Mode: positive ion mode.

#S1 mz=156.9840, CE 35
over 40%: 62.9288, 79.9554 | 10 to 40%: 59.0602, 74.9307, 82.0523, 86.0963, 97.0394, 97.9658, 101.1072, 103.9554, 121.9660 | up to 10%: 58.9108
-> Reads as inorganic or metal-containing ion. Estimated probability 0.80. Observed at 8.9 min.

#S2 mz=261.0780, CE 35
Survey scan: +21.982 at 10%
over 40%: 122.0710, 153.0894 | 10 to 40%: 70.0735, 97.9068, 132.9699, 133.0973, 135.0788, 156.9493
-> Low-mass fragments fit 122.0710 C6H8N3+. Formula: undetermined. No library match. Observed at 8.9 min.

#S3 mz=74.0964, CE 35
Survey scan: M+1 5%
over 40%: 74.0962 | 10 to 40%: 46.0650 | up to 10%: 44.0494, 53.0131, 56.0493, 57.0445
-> Losses from the precursor: C2H4 to 46.0650. Ion formula C4H12N+; adduct and structure open. May be an in-source fragment. Estimated probability 1.00. Observed at 9.2 min.

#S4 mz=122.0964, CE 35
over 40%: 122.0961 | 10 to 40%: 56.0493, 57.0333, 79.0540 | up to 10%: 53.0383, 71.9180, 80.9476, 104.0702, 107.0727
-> Fragment formulas: 79.0540 C6H7+, 56.0493 C3H6N+, 53.0383 C4H5+. C8H12N+; most likely C8H11N as [M+H]+. No structure assigned. Likely class: Pyridines and derivatives. Estimated probability 0.74. The spectrum may be mixed. Observed at 9.0 min.
Chance of each structure for C8H11N [M+H]+: 2,4,6-Trimethylpyridine, Cc1cc(C)nc(C)c1 (41%); 2,3,6-trimethylpyridine, Cc1ccc(C)c(C)n1 (13%); something else (46%)

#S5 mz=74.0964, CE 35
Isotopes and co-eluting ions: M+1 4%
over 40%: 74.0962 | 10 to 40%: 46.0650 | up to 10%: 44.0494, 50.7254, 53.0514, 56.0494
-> Losses from the precursor: C2H4 to 46.0650. Ion formula C4H12N+; adduct and structure open. May be an in-source fragment. Estimated probability 1.00. Observed at 9.3 min.

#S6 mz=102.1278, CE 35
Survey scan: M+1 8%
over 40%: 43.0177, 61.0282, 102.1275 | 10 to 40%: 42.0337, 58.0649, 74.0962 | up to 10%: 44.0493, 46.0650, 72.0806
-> Losses from the precursor: C2H4 to 74.0962. Assigned ions: 74.0962 C4H12N+, 58.0649 C3H8N+. Ion formula C6H16N+; adduct and structure open. Much of the strong signal is not assigned to this ion. Observed at 8.9 min.

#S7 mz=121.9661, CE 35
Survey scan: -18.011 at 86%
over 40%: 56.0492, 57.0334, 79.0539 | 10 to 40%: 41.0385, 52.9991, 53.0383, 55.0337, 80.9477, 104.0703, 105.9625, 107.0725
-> Formula: undetermined. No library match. Observed at 9.0 min.

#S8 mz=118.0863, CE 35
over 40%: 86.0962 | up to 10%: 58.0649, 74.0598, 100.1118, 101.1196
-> Ion formula C5H12NO2+; adduct and structure open. The spectrum may be mixed. Observed at 9.0 min.

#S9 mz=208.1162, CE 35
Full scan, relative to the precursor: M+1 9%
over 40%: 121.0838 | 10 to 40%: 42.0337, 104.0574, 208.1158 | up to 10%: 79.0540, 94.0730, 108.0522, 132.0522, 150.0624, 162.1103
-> Low-mass fragments fit 79.0540 C6H7+, 42.0337 C2H4N+. Formula: undetermined. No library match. Observed at 9.0 min.

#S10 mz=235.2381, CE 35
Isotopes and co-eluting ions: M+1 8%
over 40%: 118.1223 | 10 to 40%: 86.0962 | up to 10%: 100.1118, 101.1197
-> Best ion formula, uncertain: C12H31N2O2+. Estimated probability 0.58. Observed at 9.0 min.

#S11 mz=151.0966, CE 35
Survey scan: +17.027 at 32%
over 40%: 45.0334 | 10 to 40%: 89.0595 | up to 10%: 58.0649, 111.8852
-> Tentatively Triethylene glycol, OCCOCCOCCO or a related isomer (C6H14O4, [M+H]+). Estimated probability 0.52. Observed at 9.4 min.
Chance of each structure for C6H14O4 [M+H]+: Triethylene glycol, OCCOCCOCCO (45%); something else (55%)

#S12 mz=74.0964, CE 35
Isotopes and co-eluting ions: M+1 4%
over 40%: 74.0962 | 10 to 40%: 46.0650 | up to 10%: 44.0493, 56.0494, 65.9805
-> Losses from the precursor: C2H4 to 46.0650. Fragments: 46.0650 C2H8N+, 44.0493 C2H6N+. Ion formula C4H12N+; adduct and structure open. Likely class: Organonitrogen compounds. May be an in-source fragment. Estimated probability 1.00. Observed at 9.3 min.

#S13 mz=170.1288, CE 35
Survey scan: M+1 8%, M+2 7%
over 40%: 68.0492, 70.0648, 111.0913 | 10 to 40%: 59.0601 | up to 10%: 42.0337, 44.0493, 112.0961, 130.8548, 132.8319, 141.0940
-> Assigned ions: 111.0913 C6H11N2+, 70.0648 C4H8N+, 68.0492 C4H6N+, 59.0601 C2H7N2+, 44.0493 C2H6N+, 42.0337 C2H4N+. C8H16N3O+; most likely C8H15N3O as [M+H]+. No structure assigned. Estimated probability 0.84. Observed at 9.2 min.

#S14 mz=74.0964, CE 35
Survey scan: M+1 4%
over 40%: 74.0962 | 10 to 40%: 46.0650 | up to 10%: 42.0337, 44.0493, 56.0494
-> Losses from the precursor: C2H4 to 46.0650. Ion formula C4H12N+; adduct and structure open. May be an in-source fragment. Estimated probability 1.00. Observed at 9.1 min.

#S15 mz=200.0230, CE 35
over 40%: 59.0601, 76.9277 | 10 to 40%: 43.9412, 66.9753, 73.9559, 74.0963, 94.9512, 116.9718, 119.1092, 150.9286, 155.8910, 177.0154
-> Reads as inorganic or metal-containing ion. A better scan would help confirm this. Estimated probability 0.78. Observed at 9.3 min.

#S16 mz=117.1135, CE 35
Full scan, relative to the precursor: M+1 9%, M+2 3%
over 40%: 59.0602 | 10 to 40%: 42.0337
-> Fragment formulas: 59.0602 C2H7N2+, 42.0337 C2H4N+. Ion formula C4H13N4+; adduct and structure open. Estimated probability 0.99. Observed at 9.1 min.

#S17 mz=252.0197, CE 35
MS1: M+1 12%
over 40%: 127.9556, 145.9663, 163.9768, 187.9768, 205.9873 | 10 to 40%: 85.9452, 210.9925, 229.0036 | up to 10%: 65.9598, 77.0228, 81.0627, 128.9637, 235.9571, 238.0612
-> Reads as inorganic or metal-containing ion. Estimated probability 0.80. Observed at 9.1 min.

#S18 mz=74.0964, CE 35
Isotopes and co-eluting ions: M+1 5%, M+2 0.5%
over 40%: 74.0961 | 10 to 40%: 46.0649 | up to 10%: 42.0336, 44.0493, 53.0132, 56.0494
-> Losses from the precursor: C2H4 to 46.0649. Ion formula C4H12N+; adduct and structure open. Likely class: Organonitrogen compounds. May be an in-source fragment. Estimated probability 1.00. Observed at 8.9 min.

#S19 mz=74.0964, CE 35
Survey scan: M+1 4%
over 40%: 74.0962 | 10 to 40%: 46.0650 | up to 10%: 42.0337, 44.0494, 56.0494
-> Losses from the precursor: C2H4 to 46.0650. Fragment formulas: 46.0650 C2H8N+, 44.0494 C2H6N+. Ion formula C4H12N+; adduct and structure open. Likely class: Organonitrogen compounds. May be an in-source fragment. Estimated probability 1.00. Observed at 9.0 min.

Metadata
Species: Homo sapiens
Instrument: Thermo Orbitrap Fusion Lumos Tribrid
Study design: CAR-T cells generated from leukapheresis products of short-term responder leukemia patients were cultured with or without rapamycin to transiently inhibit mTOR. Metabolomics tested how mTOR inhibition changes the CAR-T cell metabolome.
This injection: health: leukemia, short-term responder to CD19 CAR T therapy; treatment: rapamycin (mTOR inhibitor); material: CAR-T cells; method: HILIC positive mode; outcome: Short term responders
Data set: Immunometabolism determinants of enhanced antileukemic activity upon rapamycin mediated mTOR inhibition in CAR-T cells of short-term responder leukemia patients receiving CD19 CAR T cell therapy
